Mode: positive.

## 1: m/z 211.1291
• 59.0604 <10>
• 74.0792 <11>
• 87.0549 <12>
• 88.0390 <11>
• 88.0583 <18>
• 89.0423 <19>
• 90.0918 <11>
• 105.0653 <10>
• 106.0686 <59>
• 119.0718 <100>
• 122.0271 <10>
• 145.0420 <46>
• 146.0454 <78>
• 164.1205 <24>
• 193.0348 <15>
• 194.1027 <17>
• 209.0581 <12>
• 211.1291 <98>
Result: Possibly a dimer of the ion at 106.0686. Mass differences fit NH3 to 194.1027. Low-mass fragments fit 90.0918 C4H12NO+, 59.0604 C2H7N2+. No confident formula. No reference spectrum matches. It comes off at 8.9 min. CE 30.

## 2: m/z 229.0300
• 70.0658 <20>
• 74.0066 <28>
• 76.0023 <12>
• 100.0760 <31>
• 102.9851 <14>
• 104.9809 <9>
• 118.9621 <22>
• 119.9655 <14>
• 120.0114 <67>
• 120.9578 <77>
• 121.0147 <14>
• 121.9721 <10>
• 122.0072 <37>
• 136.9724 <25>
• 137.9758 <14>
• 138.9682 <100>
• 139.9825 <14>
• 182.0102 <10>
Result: Low-mass fragments fit 70.0658 C4H8N+. No confident formula. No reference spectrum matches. It comes off at 8.9 min. CE 30.

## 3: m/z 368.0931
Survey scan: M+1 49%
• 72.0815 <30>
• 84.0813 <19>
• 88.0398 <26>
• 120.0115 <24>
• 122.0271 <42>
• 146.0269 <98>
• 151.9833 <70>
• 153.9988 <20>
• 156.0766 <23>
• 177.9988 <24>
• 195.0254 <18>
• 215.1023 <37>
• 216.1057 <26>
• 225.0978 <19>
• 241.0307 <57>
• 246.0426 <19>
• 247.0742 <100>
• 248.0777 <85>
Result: Low-mass fragments fit 156.0766 C6H10N3O2+, 88.0398 C3H6NO2+, 72.0815 C4H10N+. No confident formula. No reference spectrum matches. It comes off at 8.9 min. CE 30.

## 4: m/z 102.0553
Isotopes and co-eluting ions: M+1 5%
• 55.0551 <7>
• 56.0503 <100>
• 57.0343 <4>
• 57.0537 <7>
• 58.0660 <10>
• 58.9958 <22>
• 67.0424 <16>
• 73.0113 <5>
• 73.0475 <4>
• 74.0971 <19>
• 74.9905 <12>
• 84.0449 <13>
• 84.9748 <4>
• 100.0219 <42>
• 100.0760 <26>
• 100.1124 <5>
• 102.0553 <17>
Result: Mass differences fit H2O to 84.0449, CH2O2 to 56.0503. Best ion formula, uncertain: C4H8NO2+. It comes off at 8.9 min. CE 30.

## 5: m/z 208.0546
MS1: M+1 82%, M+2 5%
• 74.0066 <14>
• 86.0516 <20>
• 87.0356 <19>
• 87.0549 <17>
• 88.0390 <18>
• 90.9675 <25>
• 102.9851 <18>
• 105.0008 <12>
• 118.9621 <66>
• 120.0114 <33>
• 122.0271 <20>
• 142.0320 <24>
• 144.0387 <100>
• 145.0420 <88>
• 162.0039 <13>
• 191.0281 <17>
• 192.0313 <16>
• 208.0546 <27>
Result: Mass differences fit NH3 to 191.0281, CH2O2 + H2O to 144.0387. Composition C7H12NO4S+; not identified further. What was isolated is the M+2 isotope of that ion. It comes off at 8.9 min. CE 30.

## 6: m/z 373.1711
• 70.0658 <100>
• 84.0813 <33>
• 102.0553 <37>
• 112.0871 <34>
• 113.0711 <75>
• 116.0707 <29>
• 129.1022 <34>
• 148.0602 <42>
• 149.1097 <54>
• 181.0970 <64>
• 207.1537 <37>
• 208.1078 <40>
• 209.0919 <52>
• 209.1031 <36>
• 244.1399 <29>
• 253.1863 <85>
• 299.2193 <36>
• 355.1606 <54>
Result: Mass differences fit H2O to 355.1606. Best ion formula, uncertain: C15H25N4O7+. This ion alone may not settle the call. The spectrum may be mixed. It comes off at 9.0 min. CE 30.

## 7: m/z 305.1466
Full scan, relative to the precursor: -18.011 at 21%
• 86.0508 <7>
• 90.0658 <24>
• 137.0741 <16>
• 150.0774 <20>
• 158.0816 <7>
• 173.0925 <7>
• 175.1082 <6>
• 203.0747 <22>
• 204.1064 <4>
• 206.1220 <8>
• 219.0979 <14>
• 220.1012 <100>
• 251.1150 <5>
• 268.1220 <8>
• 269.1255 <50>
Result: Mass differences fit 2 H2O to 269.1255. Low-mass fragments fit 173.0925 C7H13N2O3+, 158.0816 C7H12NO3+, 150.0774 C6H8N5+. No confident formula. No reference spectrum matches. It comes off at 9.0 min. CE 30.

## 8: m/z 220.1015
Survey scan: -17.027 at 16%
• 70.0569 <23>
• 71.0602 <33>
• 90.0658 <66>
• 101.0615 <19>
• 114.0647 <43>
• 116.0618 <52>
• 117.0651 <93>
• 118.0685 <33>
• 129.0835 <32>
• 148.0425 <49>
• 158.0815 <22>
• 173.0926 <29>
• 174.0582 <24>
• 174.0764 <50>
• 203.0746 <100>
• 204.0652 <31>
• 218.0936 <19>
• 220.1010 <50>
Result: Mass differences fit NH3 to 203.0746. Low-mass fragments fit 158.0815 C7H12NO3+. No confident formula. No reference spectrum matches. It comes off at 9.0 min. CE 30.

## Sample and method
Species: Mus musculus gut microbiota
Acquired on: Thermo Q Exactive Orbitrap
Study design: Fecal microbiota from mice were cultured anaerobically with 13C-labelled inulin or 13C-cellulose to trace fiber-derived metabolites. The design pairs each mouse sample across the two fibers, and the culture medium was analysed by stable isotope-resolved metabolomics.
This injection: treatment: 13C-inulin; material: culture medium of fecal microbiota; time: 24 h; dose: 4 g/L; method: HILIC positive mode
Study: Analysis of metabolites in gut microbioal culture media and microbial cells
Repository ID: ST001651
